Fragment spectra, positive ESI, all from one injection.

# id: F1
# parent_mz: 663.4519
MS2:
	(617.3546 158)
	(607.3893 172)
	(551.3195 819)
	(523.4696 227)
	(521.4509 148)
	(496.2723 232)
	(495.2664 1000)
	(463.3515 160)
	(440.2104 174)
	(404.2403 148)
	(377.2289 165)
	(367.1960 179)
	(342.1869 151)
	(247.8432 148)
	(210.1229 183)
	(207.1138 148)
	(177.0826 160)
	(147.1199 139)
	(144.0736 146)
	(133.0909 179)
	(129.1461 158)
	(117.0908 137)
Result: [M+H]+ of C42H63O4P; best candidate, uncertain: Tris(2,4-di-tert-butylphenyl)phosphate, CC(C)(C)c1ccc(OP(=O)(Oc2ccc(C(C)(C)C)cc2C(C)(C)C)Oc2ccc(C(C)(C)C)cc2C(C)(C)C)c(C(C)(C)C)c1. Much of the strong signal is not assigned to this ion. Retention 570 s.

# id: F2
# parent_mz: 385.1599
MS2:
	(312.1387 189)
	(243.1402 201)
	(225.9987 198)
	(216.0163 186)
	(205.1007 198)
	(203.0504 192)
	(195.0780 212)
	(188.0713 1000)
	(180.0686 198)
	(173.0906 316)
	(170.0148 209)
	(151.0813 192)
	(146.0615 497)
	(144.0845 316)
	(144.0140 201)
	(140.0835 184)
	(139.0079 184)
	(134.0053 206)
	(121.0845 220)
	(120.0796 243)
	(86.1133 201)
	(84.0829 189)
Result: By mass alone: 121.0845 C5H13O3+. Retention 141 s.

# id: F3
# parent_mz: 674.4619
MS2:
	(583.4167 157) C33H59O8+ loss of C6H5N
	(583.3475 118)
	(535.4680 116)
	(529.2988 118)
	(527.2968 193)
	(489.2484 223) C27H37O8+
	(473.2410 127)
	(435.1784 127)
	(434.1819 123) C22H28NO8+
	(433.1832 280) C23H29O8+
	(416.1686 116)
	(415.1711 245)
	(324.1854 232)
	(323.1862 1000) C18H27O5+
	(321.2547 134) C24H33+
	(308.8910 155)
	(285.3178 152)
	(268.1251 259)
	(267.1244 234)
	(219.1683 132)
	(163.1160 164)
	(86.1003 136)
Result: Best ion formula, uncertain: C39H64NO8+. Another ion of the same compound would help confirm this. Retention 513 s.

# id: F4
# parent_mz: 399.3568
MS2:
	(380.3114 48)
	(358.1628 47)
	(352.9525 47)
	(308.9153 38)
	(297.2962 241)
	(296.3370 63)
	(296.2943 1000) C19H38NO+
	(284.9417 45)
	(284.1939 40)
	(282.7179 59)
	(249.9976 38)
	(236.2061 39)
	(235.1441 53)
	(231.0559 40)
	(228.9786 43)
	(222.9514 56)
	(197.9955 62)
	(184.8343 57)
	(135.0010 47)
	(131.0051 45)
	(118.0844 54)
	(45.0622 47)
Result: Likely formula C23H46N2O3 ([M+H]+, ion C23H47N2O3+). Retention 405 s.
Structure candidates for C23H46N2O3 [M+H]+, most likely first: 0.50 pendecamaine, CCCCCCCCCCCCCCCC(=O)NCCC[N+](C)(C)CC(=O)[O-]; 0.50 other

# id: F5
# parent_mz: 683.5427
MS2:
	(553.3254 34)
	(551.2372 35)
	(538.3614 35)
	(510.4579 56)
	(509.4619 46)
	(413.2268 40)
	(355.2702 41)
	(354.2687 360)
	(353.3246 37)
	(353.2661 1000)
	(347.1065 37)
	(342.2900 41)
	(310.1330 46)
	(283.1631 37)
	(255.7767 43)
	(247.8245 38)
	(208.2455 50)
	(197.1380 40)
	(178.1212 46)
	(97.1000 41) C7H13+
	(81.0792 37)
	(65.9502 48)
Result: Composition C38H76NaO8+; not identified further. This scan alone may not settle the call. Retention 507 s.

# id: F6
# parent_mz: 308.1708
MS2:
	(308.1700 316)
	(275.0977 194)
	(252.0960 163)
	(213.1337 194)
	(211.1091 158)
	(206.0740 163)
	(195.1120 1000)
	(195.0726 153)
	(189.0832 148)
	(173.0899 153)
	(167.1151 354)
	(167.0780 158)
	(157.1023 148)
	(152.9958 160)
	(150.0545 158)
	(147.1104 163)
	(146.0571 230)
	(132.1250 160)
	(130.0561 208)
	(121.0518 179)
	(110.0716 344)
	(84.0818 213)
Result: By mass alone: 84.0818 C5H10N+. Retention 148 s.

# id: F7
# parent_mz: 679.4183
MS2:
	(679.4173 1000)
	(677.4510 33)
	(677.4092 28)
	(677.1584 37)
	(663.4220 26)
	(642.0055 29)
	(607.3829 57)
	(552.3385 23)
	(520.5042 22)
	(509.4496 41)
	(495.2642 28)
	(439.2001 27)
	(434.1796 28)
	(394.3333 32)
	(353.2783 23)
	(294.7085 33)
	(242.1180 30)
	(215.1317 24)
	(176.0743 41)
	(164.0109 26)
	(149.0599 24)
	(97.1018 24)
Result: Best ion formula, uncertain: C39H60NaO8+. Another ion of the same compound would help confirm this. Retention 513 s.

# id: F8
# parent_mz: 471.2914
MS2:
	(471.2890 106) C21H39N6O6+ (precursor)
	(343.1924 108)
	(269.1047 104)
	(261.1475 208) C16H21O3+
	(260.1662 110)
	(246.1386 77)
	(245.1306 131)
	(244.1284 1000) C10H18N3O4+
	(243.1709 73) C12H23N2O3+
	(215.1401 100) C10H19N2O3+
	(208.0904 77)
	(187.1443 72) C9H19N2O2+
	(173.1550 76)
	(147.0760 542) C5H11N2O3+
	(136.0637 86)
	(130.1060 78)
	(130.0522 73)
	(129.0992 103)
	(127.0882 138)
	(113.0330 86)
	(84.0796 79) C5H10N+
	(70.9826 85)
Result: Likely formula C21H38N6O6 ([M+H]+, ion C21H39N6O6+). This scan alone may not settle the call. Retention 35 s.
Structure candidates for C21H38N6O6 [M+H]+, most likely first: 0.14 CC(C)C(NC(=O)C(N)CCCCN)C(=O)N1CCCC1C(=O)NC(CCC(N)=O)C(=O)O (in silico); 0.86 other

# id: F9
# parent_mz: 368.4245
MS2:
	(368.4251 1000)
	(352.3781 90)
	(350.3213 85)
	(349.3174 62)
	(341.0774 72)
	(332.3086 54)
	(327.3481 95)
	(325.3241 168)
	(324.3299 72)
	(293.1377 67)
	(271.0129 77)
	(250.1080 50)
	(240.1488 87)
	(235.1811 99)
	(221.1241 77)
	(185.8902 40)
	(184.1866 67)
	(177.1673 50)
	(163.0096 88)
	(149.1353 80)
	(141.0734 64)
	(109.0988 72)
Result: Best ion formula, uncertain: C25H54N+. This scan alone may not settle the call. Retention 554 s.

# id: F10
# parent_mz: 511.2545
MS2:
	(396.1199 62) C20H18N3O6+
	(298.1826 46)
	(283.1051 211)
	(257.1205 90)
	(256.1167 146)
	(255.1120 1000) C15H15N2O2+
	(253.0939 44)
	(245.1203 73)
	(229.1525 105) C11H21N2O3+
	(228.1198 219)
	(227.1685 50)
	(227.1173 795) C14H15N2O+
	(222.7439 50)
	(185.0929 43) C8H13N2O3+
	(179.9030 53)
	(176.1367 43)
	(160.0459 42)
	(130.0648 108) C9H8N+
	(122.0444 49) C3H8NO4+
	(120.0781 42)
	(110.0728 47)
	(94.0276 49) C5H4NO+
Result: Likely formula C27H34N4O6 ([M+H]+, ion C27H35N4O6+). This scan alone may not settle the call. Retention 281 s.

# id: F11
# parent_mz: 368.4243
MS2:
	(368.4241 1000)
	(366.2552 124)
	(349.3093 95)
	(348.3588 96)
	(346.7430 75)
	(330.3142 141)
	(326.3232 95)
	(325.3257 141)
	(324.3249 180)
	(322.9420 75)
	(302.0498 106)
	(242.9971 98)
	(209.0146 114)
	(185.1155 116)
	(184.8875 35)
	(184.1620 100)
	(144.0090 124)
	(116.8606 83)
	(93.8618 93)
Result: Best ion formula, uncertain: C25H54N+. This scan alone may not settle the call. Much of the strong signal is not assigned to this ion. Retention 523 s.

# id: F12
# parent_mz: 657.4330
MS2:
	(519.2540 128)
	(471.2327 157) C27H35O7+
	(433.1848 402) C23H29O8+
	(415.1713 369) C23H27O7+
	(381.2473 108) C18H37O8+
	(379.2486 246) C22H35O5+
	(324.1873 201)
	(323.1858 472) C18H27O5+
	(295.7437 101)
	(269.1441 138)
	(268.1222 170)
	(267.1232 1000) C14H19O5+
	(259.1675 114) C17H23O2+
	(243.1308 107)
	(220.1838 178)
	(168.0325 101)
	(153.0375 129)
	(149.0651 115)
	(132.9900 107)
	(101.0612 114)
	(87.0418 100)
	(83.0529 124)
Result: Likely formula C39H60O8 ([M+H]+, ion C39H61O8+). This scan alone may not settle the call. Retention 512 s.
Structure candidates for C39H60O8 [M+H]+, most likely first: 0.24 CC(C)(C)c1cc(CCC(=O)OCC(CO)(CO)COC(=O)CCc2cc(C(C)(C)C)c(O)c(C(C)(C)C)c2)cc(C(C)(C)C)c1O; 0.12 CC(C)(C)c1cc(CCC(=O)OCC(C)(COC(=O)CCc2cc(C(C)(C)C)c(O)c(C(C)(C)C)c2)C(O)O)cc(C(C)(C)C)c1O; 0.03 CC(C)(C)c1cc(CCC(=O)OCOCCCOCOC(=O)CCc2cc(C(C)(C)C)c(O)c(C(C)(C)C)c2)cc(C(C)(C)C)c1O; 0.61 other

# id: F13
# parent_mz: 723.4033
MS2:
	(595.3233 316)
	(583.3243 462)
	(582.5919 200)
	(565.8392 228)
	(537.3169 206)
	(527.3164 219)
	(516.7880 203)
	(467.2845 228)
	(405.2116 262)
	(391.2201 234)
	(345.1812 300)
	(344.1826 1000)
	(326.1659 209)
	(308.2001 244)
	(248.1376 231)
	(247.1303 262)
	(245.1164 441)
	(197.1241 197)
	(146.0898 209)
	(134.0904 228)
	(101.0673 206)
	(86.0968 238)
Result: By mass alone: 86.0968 C5H12N+. Retention 303 s.

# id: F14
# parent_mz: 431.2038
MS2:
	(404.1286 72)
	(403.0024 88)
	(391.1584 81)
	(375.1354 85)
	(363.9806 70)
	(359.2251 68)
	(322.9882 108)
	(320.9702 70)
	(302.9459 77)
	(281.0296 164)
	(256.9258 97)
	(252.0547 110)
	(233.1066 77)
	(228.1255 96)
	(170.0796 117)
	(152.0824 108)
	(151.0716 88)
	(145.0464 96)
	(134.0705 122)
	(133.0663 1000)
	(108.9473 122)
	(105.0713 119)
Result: Best ion formula, uncertain: C24H31O7+. This scan alone may not settle the call. Much of the strong signal is not assigned to this ion. Retention 365 s.

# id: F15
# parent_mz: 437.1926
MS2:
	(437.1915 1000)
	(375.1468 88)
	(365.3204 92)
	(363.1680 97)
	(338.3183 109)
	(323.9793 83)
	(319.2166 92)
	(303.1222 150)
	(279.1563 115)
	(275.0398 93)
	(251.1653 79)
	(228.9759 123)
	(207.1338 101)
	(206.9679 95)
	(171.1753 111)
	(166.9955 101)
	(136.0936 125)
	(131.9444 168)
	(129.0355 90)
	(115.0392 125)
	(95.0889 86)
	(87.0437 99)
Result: Best ion formula, uncertain: C24H30NaO6+. Another ion of the same compound would help confirm this. Retention 367 s.

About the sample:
Species named by the depositors: Homo sapiens
Mass spectrometer: maXis
Preparation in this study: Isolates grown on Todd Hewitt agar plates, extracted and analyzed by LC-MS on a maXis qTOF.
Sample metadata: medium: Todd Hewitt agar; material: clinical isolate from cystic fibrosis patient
Data set: CF Strains Todd Hewitt Agar
MassIVE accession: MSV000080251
